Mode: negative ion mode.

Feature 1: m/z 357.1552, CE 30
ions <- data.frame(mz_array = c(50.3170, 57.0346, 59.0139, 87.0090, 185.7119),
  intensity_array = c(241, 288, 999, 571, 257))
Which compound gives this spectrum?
Fragments: 87.0090 C3H3O3-, 59.0139 C2H3O2-. Ion formula probably C17H25O8-. (p = 0.62) The spectrum may be mixed. It comes off at 792 s.

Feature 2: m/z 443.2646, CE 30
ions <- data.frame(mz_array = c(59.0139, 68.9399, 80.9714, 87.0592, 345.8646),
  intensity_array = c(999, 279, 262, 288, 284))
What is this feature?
Ion formula probably C23H39O8-. Much of the strong signal is not assigned to this ion. The spectrum may be mixed. It comes off at 792 s.

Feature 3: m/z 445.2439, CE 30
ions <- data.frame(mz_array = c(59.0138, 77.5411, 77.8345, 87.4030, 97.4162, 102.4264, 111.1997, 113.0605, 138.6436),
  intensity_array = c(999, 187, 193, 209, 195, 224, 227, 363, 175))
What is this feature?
Fragments: 113.0605 C6H9O2-, 59.0138 C2H3O2-. Ion formula probably C22H37O9-. Much of the strong signal is not assigned to this ion. The spectrum may be mixed. It comes off at 792 s.

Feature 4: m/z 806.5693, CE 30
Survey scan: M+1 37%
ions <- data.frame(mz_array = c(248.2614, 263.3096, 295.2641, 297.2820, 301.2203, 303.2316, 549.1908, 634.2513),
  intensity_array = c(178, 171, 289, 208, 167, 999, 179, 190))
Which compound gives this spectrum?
Ion formula probably C46H81NO8P-. It comes off at 793 s.

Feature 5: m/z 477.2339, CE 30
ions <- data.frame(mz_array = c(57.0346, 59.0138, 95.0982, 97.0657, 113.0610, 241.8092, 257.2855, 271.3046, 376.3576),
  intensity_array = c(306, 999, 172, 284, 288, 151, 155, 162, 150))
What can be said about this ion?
Peaks explained: 113.0610 C6H9O2-, 97.0657 C6H9O-, 59.0138 C2H3O2-, 57.0346 C3H5O-. Ion formula probably C22H37O11-. (p = 0.68) The spectrum may be mixed. It comes off at 793 s.

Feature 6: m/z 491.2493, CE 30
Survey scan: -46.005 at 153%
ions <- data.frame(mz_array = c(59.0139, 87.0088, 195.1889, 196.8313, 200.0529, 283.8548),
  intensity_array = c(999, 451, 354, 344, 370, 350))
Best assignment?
Ion formula probably C23H39O11-. A better scan would help confirm this. (p = 0.82). It comes off at 793 s.

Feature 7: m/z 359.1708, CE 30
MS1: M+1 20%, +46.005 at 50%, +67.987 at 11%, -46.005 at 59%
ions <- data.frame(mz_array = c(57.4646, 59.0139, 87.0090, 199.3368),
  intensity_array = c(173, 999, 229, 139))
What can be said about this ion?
Fragment formulas: 87.0090 C3H3O3-, 59.0139 C2H3O2-. Ion formula C17H27O8-; adduct and structure open. (p = 0.97). It comes off at 793 s.

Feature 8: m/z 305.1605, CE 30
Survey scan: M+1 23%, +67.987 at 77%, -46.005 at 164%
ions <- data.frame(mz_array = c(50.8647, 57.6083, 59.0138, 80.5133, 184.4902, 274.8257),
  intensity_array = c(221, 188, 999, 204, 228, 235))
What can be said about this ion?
Ion formula C14H25O7-; adduct and structure open. A better scan would help confirm this. It comes off at 794 s.

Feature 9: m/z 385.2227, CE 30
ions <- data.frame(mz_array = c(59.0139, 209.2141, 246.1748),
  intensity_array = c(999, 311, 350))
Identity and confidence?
Ion formula probably C20H33O7-. (p = 0.72) The spectrum may be mixed. It comes off at 794 s.

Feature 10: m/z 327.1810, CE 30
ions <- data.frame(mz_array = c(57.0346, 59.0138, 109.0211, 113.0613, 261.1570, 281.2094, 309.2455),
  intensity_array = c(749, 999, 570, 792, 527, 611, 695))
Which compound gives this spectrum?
Fragments: 113.0613 C6H9O2-, 59.0138 C2H3O2-, 57.0346 C3H5O-. Ion formula probably C17H27O6-. (p = 0.70) The spectrum may be mixed. It comes off at 794 s.

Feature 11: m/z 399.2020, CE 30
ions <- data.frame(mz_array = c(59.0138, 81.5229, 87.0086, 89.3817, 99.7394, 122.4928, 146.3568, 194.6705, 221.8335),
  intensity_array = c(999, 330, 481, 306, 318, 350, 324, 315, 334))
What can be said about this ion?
Ion formula C20H31O8-; adduct and structure open. Much of the strong signal is not assigned to this ion. The spectrum may be mixed. It comes off at 794 s.

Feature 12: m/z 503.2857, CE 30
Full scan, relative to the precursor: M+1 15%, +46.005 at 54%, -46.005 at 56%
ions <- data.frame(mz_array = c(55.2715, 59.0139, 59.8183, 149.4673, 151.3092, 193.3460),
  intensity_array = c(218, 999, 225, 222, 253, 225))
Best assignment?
Ion formula C25H43O10-; adduct and structure open. Another ion of the same compound would help confirm this. Much of the strong signal is not assigned to this ion. It comes off at 794 s.

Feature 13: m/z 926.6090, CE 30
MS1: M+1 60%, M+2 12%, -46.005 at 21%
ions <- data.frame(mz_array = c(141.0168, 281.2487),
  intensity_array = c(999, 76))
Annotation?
Ion formula probably C50H89NO12P-. Another ion of the same compound would help confirm this. Much of the strong signal is not assigned to this ion. It comes off at 795 s.

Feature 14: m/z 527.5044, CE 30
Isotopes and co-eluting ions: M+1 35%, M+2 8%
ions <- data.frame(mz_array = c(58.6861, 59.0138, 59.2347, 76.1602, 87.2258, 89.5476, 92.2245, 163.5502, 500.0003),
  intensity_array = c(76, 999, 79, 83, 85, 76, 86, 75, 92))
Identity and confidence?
Ion formula probably C33H67O4-. A better scan would help confirm this. (p = 0.83). It comes off at 795 s.

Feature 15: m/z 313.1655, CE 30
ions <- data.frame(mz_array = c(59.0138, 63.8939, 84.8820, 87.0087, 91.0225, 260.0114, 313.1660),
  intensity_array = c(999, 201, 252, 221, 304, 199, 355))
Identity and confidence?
Ion formula probably C16H25O6-. A better scan would help confirm this. (p = 0.88) The spectrum may be mixed. It comes off at 795 s.

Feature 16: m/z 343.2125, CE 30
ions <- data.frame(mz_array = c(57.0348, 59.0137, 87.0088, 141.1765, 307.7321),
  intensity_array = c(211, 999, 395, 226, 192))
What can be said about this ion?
Ion formula probably C18H31O6-. (p = 0.83) The spectrum may be mixed. It comes off at 796 s.

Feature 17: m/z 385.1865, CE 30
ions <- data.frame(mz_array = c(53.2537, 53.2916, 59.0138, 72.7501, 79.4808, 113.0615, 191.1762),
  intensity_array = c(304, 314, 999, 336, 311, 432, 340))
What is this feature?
Assigned ions: 113.0615 C6H9O2-, 59.0138 C2H3O2-. Ion formula probably C19H29O8-. Much of the strong signal is not assigned to this ion. The spectrum may be mixed. It comes off at 796 s.

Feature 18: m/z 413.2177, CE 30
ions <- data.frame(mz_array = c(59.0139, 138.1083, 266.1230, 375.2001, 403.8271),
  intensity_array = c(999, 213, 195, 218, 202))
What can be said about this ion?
Ion formula probably C21H33O8-. (p = 0.67) The spectrum may be mixed. It comes off at 796 s.

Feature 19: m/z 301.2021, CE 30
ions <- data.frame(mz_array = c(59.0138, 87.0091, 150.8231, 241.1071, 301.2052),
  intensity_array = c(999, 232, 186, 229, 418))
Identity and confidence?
Ion formula C16H29O5-; adduct and structure open. A better scan would help confirm this. (p = 0.95) The spectrum may be mixed. It comes off at 796 s.

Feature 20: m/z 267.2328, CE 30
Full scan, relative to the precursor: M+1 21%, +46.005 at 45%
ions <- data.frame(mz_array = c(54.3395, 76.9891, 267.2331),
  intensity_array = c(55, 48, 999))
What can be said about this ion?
Ion formula probably C17H31O2-. A better scan would help confirm this. It comes off at 796 s.

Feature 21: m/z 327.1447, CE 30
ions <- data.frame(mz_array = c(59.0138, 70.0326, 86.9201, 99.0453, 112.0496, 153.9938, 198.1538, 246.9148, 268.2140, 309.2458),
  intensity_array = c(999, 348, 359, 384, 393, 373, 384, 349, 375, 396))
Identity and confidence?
Ion formula probably C16H23O7-. A better scan would help confirm this. The spectrum may be mixed. It comes off at 797 s.

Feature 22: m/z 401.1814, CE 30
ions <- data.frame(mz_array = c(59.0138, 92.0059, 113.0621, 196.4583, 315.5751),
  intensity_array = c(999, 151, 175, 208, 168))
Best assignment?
Ion formula probably C19H29O9-. (p = 0.80) The spectrum may be mixed. It comes off at 797 s.

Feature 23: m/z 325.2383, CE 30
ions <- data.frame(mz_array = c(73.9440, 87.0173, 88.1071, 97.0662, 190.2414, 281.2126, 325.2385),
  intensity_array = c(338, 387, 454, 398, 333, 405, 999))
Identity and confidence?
Ion formula probably C19H33O4-. A better scan would help confirm this. The spectrum may be mixed. It comes off at 797 s.

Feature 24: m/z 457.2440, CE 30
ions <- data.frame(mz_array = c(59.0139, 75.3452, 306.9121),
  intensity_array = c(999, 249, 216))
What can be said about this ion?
Ion formula probably C23H37O9-. A better scan would help confirm this. (p = 0.78) The spectrum may be mixed. It comes off at 797 s.

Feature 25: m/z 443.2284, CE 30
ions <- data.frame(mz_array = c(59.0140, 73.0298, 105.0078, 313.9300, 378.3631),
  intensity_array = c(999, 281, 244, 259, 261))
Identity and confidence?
Ion formula probably C22H35O9-. Another ion of the same compound would help confirm this. (p = 0.69) The spectrum may be mixed. It comes off at 797 s.

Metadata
Source: Caenorhabditis elegans
Instrument: Thermo Orbitrap ID-X Tribrid
Preparation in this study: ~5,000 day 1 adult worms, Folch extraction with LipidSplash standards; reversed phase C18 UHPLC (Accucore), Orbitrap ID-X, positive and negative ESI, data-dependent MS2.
Run details: method: negative mode lipidomics, C18; medium: NGM plates with OP50, 51 mM NaCl; genotype: osm-8(dr170) ptr-23(dr180) double mutant; material: whole worms (day 1 adults); time: day 1 adult
Project: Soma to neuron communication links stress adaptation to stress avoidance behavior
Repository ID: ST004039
